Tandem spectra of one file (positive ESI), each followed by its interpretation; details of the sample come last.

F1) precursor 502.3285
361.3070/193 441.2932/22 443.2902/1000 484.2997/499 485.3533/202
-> Tentative composition C26H49NO6P+. A better scan would help confirm this. RT = 6.9 min

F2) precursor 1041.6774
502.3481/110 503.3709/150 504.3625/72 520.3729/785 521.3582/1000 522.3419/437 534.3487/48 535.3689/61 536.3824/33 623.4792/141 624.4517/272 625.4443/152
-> Tentative composition C52H101N2O14P2+. The selected precursor is its M+2 isotope peak. RT = 6.9 min

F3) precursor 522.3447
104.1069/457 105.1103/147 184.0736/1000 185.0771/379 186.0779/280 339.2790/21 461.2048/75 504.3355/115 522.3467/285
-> Precursor loses H2O to 504.3355. Low-mass fragments fit 104.1069 C5H14NO+. Possible markers: 104.1069 (choline). RT = 7.0 min

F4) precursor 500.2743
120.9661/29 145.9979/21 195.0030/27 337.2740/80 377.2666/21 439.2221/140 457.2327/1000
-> Tentatively the lipid LPE 18:2 (C23H44NO7P, [M+Na]+). (p = 0.53). RT = 7.1 min.
Annotated peaks: 337.2740 C21H37O3+ | 439.2221 C21H37NaO6P+ (C2H7NO lost) | 457.2327 C21H39NaO7P+ (C2H5N lost)

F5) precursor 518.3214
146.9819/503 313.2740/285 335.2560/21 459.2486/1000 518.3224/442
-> Tentatively the lipid LPC 16:0 (C24H50NO7P, [M+Na]+). (p = 0.64). RT = 7.2 min.
Annotated peaks: 146.9819 C2H5NaO4P+ | 313.2740 C19H37O3+ | 459.2486 C21H41NaO7P+ (C3H9N lost) | 518.3224 C24H50NNaO7P+ (precursor)

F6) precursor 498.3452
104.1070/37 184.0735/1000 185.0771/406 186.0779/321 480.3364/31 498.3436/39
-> Tentative composition C24H51NO7P+. The selected precursor is its M+2 isotope peak. (p = 0.84). RT = 7.3 min

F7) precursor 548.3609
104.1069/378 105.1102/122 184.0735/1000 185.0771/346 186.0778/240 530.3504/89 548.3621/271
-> Tentatively the lipid LPC 20:3 (C28H52NO7P, [M+H]+). The selected precursor is its M+2 isotope peak. (p = 0.63). RT = 7.3 min

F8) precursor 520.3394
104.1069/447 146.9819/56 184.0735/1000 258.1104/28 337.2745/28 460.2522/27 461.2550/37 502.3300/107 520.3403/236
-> Ion C26H51NO7P+, likely [M+H]+ of C26H50NO7P; structure open. (p = 0.96). RT = 7.4 min.
Annotated peaks: 104.1069 C5H14NO+ | 184.0735 C5H15NO4P+ | 502.3300 C26H49NO6P+ (H2O lost) | 520.3403 C26H51NO7P+ (precursor)

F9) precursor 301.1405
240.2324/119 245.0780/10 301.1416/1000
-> Composition C16H22NaO4+; not identified further. This ion alone may not settle the call. RT = 7.4 min

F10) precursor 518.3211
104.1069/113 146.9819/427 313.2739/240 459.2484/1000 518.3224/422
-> Tentatively the lipid LPC 16:0 (C24H50NO7P, [M+Na]+). (p = 0.64). RT = 7.4 min.
Annotated peaks: 104.1069 C5H14NO+ | 146.9819 C2H5NaO4P+ | 313.2739 C19H37O3+ | 459.2484 C21H41NaO7P+ (C3H9N lost) | 518.3224 C24H50NNaO7P+ (precursor)

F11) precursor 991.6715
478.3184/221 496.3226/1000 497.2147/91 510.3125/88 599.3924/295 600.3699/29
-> Composition C48H101N2O14P2+; not identified further. A better scan would help confirm this. (p = 0.96). RT = 7.5 min.
Annotated peaks: 478.3184 C27H44NO6+ | 496.3226 C34H42NO2+ | 599.3924 C29H60O10P+

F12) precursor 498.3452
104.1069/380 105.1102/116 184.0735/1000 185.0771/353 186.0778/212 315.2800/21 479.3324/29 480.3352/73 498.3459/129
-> Tentative composition C24H51NO7P+. Likely class: Glycerophospholipids. The selected precursor is its M+2 isotope peak. (p = 0.87). RT = 7.5 min

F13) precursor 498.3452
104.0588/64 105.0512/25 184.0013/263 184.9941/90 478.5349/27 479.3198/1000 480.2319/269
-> Tentative composition C24H51NO7P+. The selected precursor is its M+2 isotope peak. RT = 7.5 min

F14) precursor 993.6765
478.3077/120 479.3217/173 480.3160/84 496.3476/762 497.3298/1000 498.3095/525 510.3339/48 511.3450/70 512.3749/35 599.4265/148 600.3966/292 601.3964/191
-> Tentative composition C48H101N2O14P2+. The selected precursor is its M+2 isotope peak. (p = 0.75). RT = 7.5 min

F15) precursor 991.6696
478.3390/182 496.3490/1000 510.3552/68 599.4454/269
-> Tentatively the lipid LPC 16:0 (C24H50NO7P, [2M+H]+). This ion alone may not settle the call. (p = 0.62). RT = 7.7 min.
Annotated peaks: 478.3390 C24H48NO8+ | 510.3552 C25H53NO7P+

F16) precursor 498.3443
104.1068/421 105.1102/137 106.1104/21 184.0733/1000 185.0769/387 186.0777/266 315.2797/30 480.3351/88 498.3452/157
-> Tentative composition C24H51NO7P+. The selected precursor is its M+2 isotope peak. (p = 0.57). RT = 7.7 min

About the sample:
MS platform: LTQ Velos ETD
Method: LC-MS/MS lipidomics positive mode
Run type: pooled QC
Title: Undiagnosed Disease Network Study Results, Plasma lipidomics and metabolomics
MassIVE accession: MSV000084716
